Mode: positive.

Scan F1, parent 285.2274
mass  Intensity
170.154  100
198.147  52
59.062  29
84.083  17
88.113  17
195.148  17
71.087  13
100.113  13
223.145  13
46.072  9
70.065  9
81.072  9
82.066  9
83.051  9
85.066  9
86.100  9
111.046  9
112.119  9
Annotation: Low-mass fragments fit 100.113 C6H14N+, 88.113 C5H14N+, 84.083 C5H10N+, 83.051 C5H7O+, 81.072 C6H9+, 71.087 C5H11+, 70.065 C4H8N+, 59.062 C2H7N2+. Formula candidates: C14H29N4O2+ (71% of fragment height). Retention 8.5 min.

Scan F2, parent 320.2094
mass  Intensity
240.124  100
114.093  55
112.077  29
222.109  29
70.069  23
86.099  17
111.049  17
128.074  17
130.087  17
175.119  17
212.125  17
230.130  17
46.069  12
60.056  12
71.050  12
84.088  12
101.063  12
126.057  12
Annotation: Low-mass fragments fit 114.093 C6H12NO+, 86.099 C5H12N+. Retention 8.5 min.

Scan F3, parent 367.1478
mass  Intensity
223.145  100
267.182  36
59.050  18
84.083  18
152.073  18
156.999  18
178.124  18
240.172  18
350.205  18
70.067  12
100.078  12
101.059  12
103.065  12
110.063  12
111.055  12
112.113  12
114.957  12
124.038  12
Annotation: Low-mass fragments fit 112.113 C7H14N+, 84.083 C5H10N+, 70.067 C4H8N+, 59.050 C3H7O+. Retention 8.5 min.

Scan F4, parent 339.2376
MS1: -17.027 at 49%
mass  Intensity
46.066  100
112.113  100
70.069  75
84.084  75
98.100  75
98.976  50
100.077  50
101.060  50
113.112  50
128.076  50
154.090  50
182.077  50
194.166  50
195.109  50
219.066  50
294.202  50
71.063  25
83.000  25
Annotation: Low-mass fragments fit 112.113 C7H14N+, 46.066 C2H8N+. Retention 8.5 min.

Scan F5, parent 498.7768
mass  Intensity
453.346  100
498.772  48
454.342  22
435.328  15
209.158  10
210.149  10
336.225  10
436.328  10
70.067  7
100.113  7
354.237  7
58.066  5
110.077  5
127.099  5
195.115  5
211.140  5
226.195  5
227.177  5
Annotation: Low-mass fragments fit 100.113 C6H14N+, 70.067 C4H8N+. The spectrum may be mixed. Retention 8.5 min.

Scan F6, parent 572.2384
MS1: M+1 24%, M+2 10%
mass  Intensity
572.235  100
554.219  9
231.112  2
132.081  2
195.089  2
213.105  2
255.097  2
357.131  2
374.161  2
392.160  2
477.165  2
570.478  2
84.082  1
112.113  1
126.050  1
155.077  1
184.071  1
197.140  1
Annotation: Low-mass fragments fit 112.113 C7H14N+, 84.082 C5H10N+. Retention 8.5 min.

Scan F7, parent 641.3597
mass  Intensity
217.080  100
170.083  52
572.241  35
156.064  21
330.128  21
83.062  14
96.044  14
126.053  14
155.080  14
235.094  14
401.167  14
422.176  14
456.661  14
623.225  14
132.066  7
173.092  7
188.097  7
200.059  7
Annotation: Low-mass fragments fit 132.066 C5H10NO3+, 83.062 C4H7N2+. Retention 8.5 min.

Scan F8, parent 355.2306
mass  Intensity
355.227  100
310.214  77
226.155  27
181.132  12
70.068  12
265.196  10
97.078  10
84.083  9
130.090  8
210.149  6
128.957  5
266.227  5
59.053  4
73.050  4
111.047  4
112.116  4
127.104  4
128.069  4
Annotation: Losses from the precursor: CH3NO to 310.214. Low-mass fragments fit 84.083 C5H10N+. Retention 8.5 min.

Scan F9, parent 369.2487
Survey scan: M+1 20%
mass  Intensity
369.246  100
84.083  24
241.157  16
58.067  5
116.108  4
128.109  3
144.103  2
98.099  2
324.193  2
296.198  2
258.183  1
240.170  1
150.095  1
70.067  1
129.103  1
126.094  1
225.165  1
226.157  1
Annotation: Formula candidates: C18H33N4O4+ (93% of fragment height). If right, neutral C18H32N4O4, [M+H]+. Under C18H33N4O4+: main product ions: 324.193 C16H26N3O4+, 296.198 C15H26N3O3+, 258.183 C12H24N3O3+, 241.157 C12H21N2O3+, 144.103 C7H14NO2+, 128.109 C7H14NO+, 116.108 C6H14NO+, 98.099 C6H12N+, 84.083 C5H10N+, 58.067 C3H8N+. Retention 8.5 min.

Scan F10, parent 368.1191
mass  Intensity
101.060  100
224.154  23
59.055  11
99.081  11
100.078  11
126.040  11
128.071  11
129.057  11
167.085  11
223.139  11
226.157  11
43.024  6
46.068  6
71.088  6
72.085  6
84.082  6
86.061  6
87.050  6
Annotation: Low-mass fragments fit 86.061 C4H8NO+, 84.082 C5H10N+, 71.088 C5H11+. Retention 8.6 min.

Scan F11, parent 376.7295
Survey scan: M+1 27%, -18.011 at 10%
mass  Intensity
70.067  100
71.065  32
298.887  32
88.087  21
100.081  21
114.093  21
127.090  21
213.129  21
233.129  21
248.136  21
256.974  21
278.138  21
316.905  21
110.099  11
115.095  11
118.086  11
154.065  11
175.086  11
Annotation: Low-mass fragments fit 118.086 C5H12NO2+, 114.093 C6H12NO+, 110.099 C7H12N+, 88.087 C3H10N3+, 70.067 C4H8N+. Retention 8.6 min.

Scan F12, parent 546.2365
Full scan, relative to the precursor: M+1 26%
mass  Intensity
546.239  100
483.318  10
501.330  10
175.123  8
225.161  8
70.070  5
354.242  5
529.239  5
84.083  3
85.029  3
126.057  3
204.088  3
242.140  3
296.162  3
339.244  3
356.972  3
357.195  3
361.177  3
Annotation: Low-mass fragments fit 126.057 C6H8NO2+, 84.083 C5H10N+. Retention 8.6 min.

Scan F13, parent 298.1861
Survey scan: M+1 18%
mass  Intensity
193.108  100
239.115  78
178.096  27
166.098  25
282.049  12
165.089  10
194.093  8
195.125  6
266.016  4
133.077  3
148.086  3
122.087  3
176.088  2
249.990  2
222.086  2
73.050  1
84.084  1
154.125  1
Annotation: Ion formula probably C13H24N5O3+. Class: Carboxylic acids and derivatives. Estimated probability 0.76. Retention 8.6 min.
Peak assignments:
m/z 166.098 C8H12N3O+
m/z 194.093 C9H12N3O2+
m/z 195.125 C9H15N4O+
m/z 239.115 C10H15N4O3+
Candidates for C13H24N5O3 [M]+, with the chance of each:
26% Diphthamide, C[N+](C)(C)C(CCc1nc(CC(N)C(=O)O)c[nH]1)C(N)=O
74% none of these

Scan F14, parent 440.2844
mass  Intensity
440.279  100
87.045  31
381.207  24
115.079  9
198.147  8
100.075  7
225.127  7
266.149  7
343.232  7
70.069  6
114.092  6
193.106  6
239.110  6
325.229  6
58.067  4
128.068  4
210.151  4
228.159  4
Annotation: Low-mass fragments fit 87.045 C4H7O2+, 58.067 C3H8N+. Retention 8.6 min.

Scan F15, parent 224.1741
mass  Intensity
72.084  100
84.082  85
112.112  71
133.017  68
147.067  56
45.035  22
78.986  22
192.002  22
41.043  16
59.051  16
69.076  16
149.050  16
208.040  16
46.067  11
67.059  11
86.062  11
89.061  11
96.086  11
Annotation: Low-mass fragments fit 112.112 C7H14N+, 86.062 C4H8NO+, 84.082 C5H10N+, 59.051 C3H7O+, 46.067 C2H8N+, 45.035 C2H5O+. Retention 8.6 min.

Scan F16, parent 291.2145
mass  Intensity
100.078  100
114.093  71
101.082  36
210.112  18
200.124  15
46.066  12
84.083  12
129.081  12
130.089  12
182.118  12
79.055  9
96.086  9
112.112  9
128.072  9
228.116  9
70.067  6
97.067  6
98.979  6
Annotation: Low-mass fragments fit 130.089 C6H12NO2+, 114.093 C6H12NO+, 112.112 C7H14N+, 84.083 C5H10N+, 79.055 C6H7+, 70.067 C4H8N+, 46.066 C2H8N+. Retention 8.6 min.

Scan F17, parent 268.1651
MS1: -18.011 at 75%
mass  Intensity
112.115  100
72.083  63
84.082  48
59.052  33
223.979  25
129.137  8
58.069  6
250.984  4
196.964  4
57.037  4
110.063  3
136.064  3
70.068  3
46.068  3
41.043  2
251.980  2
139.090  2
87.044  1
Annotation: Low-mass fragments fit 84.082 C5H10N+, 72.083 C4H10N+. Retention 8.6 min.

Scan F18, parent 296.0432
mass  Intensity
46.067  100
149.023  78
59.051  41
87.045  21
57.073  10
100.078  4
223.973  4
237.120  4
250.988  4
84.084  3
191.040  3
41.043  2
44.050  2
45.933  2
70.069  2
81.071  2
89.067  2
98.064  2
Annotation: Low-mass fragments fit 87.045 C4H7O2+, 59.051 C3H7O+, 46.067 C2H8N+. The spectrum may be mixed. Retention 8.6 min.

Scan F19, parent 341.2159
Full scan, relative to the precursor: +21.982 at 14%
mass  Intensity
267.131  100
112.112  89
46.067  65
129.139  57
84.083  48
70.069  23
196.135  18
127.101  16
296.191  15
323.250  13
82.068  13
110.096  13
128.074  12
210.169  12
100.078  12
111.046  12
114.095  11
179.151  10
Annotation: Low-mass fragments fit 129.139 C7H17N2+, 112.112 C7H14N+, 84.083 C5H10N+, 46.067 C2H8N+. Retention 8.7 min.

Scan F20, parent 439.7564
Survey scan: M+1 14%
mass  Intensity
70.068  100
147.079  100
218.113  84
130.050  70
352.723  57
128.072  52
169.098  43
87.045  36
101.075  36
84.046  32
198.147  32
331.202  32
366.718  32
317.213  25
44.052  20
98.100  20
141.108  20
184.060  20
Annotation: Low-mass fragments fit 87.045 C4H7O2+, 84.046 C4H6NO+. Retention 8.7 min.

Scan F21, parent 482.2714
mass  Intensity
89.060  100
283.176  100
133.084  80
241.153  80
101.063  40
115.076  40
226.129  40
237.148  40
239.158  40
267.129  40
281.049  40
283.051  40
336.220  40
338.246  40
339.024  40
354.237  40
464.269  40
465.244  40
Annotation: Losses from the precursor: H2O to 464.269, C6H10O4 to 336.220. Low-mass fragments fit 89.060 C4H9O2+. Retention 8.9 min.

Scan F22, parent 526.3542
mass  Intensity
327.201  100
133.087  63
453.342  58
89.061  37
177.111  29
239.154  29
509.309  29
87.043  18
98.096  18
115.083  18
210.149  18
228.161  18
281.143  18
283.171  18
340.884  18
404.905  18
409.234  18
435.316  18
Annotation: Low-mass fragments fit 98.096 C6H12N+, 89.061 C4H9O2+. Retention 8.9 min.

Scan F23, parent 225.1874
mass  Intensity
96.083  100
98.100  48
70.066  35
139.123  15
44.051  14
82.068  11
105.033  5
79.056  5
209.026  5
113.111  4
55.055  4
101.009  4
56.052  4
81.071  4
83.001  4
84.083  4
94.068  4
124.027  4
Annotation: No annotation. Retention 9.0 min.

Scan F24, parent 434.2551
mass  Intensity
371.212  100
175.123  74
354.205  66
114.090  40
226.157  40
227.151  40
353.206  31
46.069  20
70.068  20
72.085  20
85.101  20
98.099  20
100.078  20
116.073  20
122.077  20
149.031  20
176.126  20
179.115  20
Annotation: Low-mass fragments fit 116.073 C5H10NO2+, 100.078 C5H10NO+, 98.099 C6H12N+, 85.101 C6H13+. Retention 9.2 min.

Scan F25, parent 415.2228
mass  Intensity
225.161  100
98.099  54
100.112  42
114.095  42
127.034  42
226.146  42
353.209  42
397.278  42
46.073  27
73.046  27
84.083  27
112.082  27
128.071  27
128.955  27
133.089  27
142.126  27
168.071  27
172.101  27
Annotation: Low-mass fragments fit 100.112 C6H14N+, 98.099 C6H12N+, 84.083 C5H10N+. Retention 9.2 min.

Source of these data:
Species: Haliotis discus hannai
MS platform: ABI Sciex 5600 TripleTOF
Acclimation: 30 °C for 62 days
Treatment: 31 °C acute heat for 3 hours
Material: hepatopancreas
Method: positive ion mode, HILIC
This injection: chromatography: HILIC; Acquity UPLC BEH Amide (100 x 2.1mm, 1.7µm); heat exposure: group H exposure to 31°C for 3hours
Dataset: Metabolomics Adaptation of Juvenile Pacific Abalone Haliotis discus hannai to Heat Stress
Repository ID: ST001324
